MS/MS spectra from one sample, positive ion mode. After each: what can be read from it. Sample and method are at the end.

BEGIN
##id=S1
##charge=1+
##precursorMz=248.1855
[56.050,14]
[70.065,6]
[81.070,13] (C6H9+)
[83.050,6] (C5H7O+)
[84.960,17]
[85.065,14] (C5H9O+)
[86.097,100]
[88.039,40]
[95.086,7] (C7H11+)
[97.065,6] (C6H9O+)
[104.053,47]
[107.086,6] (C8H11+)
[109.065,25] (C7H9O+)
[116.071,67]
[125.097,11]
[127.075,18] (C7H11O2+)
[132.102,66]
[133.105,8]
[141.102,19]
[149.096,13] (C10H13O+)
[153.092,8] (C9H13O2+)
[155.107,31] (C9H15O2+)
[166.087,25]
[167.107,39] (C10H15O2+)
[177.092,8]
[185.118,43] (C10H17O3+)
[187.109,16]
[192.911,17]
[195.102,21]
[201.123,47]
[202.126,8]
[207.063,15]
[210.922,13]
[212.092,15]
[213.112,20]
[224.929,14]
END
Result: Tentative composition C12H26NO4+. This scan alone may not settle the call. Eluted at 49 s.

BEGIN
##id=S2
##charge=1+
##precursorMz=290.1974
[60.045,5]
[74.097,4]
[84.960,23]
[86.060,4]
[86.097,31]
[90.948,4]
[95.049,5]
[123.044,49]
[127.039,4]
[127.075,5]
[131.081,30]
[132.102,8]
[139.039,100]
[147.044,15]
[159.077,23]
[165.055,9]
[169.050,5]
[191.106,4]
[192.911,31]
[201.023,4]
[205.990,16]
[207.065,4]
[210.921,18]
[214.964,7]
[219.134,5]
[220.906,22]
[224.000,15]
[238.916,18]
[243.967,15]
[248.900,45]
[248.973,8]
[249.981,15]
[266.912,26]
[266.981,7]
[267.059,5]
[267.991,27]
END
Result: Tentative composition C14H28NO5+. This scan alone may not settle the call. Much of the strong signal is not assigned to this ion. Eluted at 49 s.

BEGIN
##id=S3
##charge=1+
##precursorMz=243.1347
[81.070,5] (C6H9+)
[84.045,66] (C4H6NO+)
[86.097,100] (C5H12N+)
[95.049,6] (C6H7O+)
[95.086,5] (C7H11+)
[107.086,5] (C8H11+)
[109.065,7] (C7H9O+)
[111.080,5] (C7H11O+)
[114.066,5]
[123.080,6]
[129.066,7] (C5H9N2O2+)
[132.102,72] (C6H14NO2+)
[141.066,7] (C6H9N2O2+)
[197.129,61] (C10H17N2O2+)
[203.022,11]
[221.034,7]
[243.136,9] (precursor)
END
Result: Likely formula C11H18N2O4 ([M+H]+, ion C11H19N2O4+). Eluted at 49 s.
Structure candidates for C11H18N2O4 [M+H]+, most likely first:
  Pyroglutamylleucine, CC(C)CC(NC(=O)C1CCC(=O)N1)C(=O)O: 0.13
  CC(C)CC1NC(=O)C(CCC(=O)O)NC1=O: 0.03
  other: 0.84

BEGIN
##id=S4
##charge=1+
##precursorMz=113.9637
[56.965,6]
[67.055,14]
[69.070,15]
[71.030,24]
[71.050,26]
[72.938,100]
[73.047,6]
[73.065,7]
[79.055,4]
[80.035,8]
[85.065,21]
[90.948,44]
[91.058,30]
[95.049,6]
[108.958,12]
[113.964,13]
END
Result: Likely iron adduct ion: FeC2H4NO+. Eluted at 44 s.

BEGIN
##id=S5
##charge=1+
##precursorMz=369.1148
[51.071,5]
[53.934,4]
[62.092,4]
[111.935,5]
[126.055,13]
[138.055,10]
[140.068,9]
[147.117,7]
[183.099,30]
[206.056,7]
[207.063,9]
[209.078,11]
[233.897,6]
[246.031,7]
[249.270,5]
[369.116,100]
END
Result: Tentative composition C15H22NaO9+. This scan alone may not settle the call. Eluted at 47 s.

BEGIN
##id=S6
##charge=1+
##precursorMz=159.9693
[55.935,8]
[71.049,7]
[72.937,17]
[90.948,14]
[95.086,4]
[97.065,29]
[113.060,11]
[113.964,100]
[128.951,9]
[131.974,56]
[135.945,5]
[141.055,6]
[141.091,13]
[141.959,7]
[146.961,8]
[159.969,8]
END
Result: Reads as inorganic or metal-containing ion. Eluted at 48 s.

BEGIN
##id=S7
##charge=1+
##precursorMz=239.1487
[89.060,100] (C4H9O2+)
[133.086,41]
[221.078,5]
[239.148,7] (precursor)
END
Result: [M+H]+ of C10H22O6, probably pentaethylene glycol, OCCOCCOCCOCCOCCO. Class: Organooxygen compounds. Eluted at 47 s.
Structure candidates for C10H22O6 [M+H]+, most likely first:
  pentaethylene glycol, OCCOCCOCCOCCOCCO: 0.89
  other: 0.11

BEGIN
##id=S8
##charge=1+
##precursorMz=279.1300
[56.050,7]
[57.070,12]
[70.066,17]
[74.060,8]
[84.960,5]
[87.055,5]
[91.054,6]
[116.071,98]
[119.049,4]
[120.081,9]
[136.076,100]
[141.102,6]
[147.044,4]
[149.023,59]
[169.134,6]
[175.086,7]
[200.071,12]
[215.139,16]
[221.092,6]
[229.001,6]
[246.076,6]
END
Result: Fragments with one fitting formula: 120.081 C8H10N+, 116.071 C5H10NO2+, 91.054 C7H7+, 87.055 C3H7N2O+, 74.060 C3H8NO+, 70.066 C4H8N+, 57.070 C4H9+, 56.050 C3H6N+. Often a marker: 70.066 (proline immonium); isomers are possible. Formula: undetermined. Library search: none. Eluted at 48 s.

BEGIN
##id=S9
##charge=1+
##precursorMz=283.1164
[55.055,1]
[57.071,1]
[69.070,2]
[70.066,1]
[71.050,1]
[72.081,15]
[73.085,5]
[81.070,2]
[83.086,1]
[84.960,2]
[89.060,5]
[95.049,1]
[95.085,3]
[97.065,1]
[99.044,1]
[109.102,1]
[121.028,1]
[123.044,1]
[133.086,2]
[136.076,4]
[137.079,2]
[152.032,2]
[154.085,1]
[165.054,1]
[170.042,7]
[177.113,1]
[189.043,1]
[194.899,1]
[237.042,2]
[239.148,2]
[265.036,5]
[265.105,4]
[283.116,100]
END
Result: Tentative composition C12H20NaO6+. This scan alone may not settle the call. Eluted at 44 s.

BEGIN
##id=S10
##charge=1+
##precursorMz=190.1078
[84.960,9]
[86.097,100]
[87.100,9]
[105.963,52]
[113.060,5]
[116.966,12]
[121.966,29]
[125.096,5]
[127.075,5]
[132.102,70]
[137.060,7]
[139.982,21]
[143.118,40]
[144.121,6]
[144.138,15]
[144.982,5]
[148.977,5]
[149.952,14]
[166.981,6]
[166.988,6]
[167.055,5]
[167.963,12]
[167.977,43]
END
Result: Composition C8H16NO4+; not identified further. Much of the strong signal is not assigned to this ion. Eluted at 46 s.

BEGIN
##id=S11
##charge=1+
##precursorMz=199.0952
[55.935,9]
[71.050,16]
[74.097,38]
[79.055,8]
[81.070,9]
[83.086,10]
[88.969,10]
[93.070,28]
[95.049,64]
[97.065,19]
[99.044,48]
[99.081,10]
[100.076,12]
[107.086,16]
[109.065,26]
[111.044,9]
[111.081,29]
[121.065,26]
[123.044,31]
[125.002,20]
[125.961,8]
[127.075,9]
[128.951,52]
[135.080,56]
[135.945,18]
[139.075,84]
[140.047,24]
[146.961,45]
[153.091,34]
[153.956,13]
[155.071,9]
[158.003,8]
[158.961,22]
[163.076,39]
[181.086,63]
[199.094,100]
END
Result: Mass differences fit H2O to 181.086, CH2O2 to 153.091, C2H4O2 to 139.075, CH2O2 + H2O to 135.080. Fragments with one fitting formula: 155.071 C8H11O3+, 107.086 C8H11+, 93.070 C7H9+, 83.086 C6H11+, 81.070 C6H9+, 79.055 C6H7+, 71.050 C4H7O+. Formula: undetermined. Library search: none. Eluted at 43 s.

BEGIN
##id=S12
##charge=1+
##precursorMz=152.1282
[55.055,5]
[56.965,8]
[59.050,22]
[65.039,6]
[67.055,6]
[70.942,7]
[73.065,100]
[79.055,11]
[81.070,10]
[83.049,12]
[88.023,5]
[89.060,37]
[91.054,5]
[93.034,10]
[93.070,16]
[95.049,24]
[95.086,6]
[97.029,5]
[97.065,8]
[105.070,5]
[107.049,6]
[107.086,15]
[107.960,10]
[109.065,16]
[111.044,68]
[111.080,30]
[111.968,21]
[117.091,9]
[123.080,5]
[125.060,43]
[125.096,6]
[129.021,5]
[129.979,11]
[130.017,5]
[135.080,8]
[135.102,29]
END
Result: Tentatively 2-(2-Ethoxyethoxy)ethanol, CCOCCOCCO (C6H14O3, [M+NH4]+). Eluted at 43 s.

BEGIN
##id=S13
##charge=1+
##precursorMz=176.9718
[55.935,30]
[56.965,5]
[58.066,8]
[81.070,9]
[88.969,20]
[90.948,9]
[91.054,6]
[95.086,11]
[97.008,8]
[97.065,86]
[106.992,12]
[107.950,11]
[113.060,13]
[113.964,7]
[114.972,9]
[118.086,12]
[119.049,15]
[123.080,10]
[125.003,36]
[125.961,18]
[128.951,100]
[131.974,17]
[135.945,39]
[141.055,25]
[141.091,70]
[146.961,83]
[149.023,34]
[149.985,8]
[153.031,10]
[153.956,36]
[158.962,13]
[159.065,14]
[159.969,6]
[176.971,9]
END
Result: Likely iron adduct ion: FeC3H7NO4+. Eluted at 50 s.

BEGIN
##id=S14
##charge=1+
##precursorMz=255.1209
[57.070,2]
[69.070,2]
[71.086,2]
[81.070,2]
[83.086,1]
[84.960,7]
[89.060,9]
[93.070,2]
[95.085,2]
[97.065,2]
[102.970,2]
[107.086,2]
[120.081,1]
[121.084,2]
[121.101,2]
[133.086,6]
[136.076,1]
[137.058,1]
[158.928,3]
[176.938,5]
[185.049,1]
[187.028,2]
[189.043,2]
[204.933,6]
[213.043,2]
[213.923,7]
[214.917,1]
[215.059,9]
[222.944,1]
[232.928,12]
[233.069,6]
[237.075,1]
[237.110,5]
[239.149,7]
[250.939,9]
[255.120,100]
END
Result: Mass differences fit H2O to 237.110. Fragments with one fitting formula: 120.081 C8H10N+, 107.086 C8H11+, 95.085 C7H11+, 93.070 C7H9+, 89.060 C4H9O2+, 83.086 C6H11+, 81.070 C6H9+, 71.086 C5H11+, 69.070 C5H9+, 57.070 C4H9+. Often a marker: 89.060 (polyethylene glycol unit); isomers are possible. Formula: undetermined. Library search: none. Eluted at 45 s.

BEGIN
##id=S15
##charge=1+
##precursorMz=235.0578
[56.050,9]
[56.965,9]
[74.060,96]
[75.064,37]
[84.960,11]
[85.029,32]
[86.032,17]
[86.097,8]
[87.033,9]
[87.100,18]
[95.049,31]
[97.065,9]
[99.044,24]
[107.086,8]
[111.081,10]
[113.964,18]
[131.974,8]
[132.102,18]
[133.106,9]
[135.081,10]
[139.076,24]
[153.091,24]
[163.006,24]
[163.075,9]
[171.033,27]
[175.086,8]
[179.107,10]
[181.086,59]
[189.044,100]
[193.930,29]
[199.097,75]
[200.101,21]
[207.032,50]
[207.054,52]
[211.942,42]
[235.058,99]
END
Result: Tentative composition C10H12NaO5+. This scan alone may not settle the call. Much of the strong signal is not assigned to this ion. Eluted at 45 s.

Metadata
Organism or sample type: Homo sapiens
MS platform: Q Exactive
Study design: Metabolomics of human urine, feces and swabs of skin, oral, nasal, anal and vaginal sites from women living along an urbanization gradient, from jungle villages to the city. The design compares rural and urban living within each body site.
This injection: method: C18 positive ESI, Q Exactive; extract: ethanol-water (9:1); clinical group: healthy; material: vagina
Project: Amerindians UrbanizationGradient
Repository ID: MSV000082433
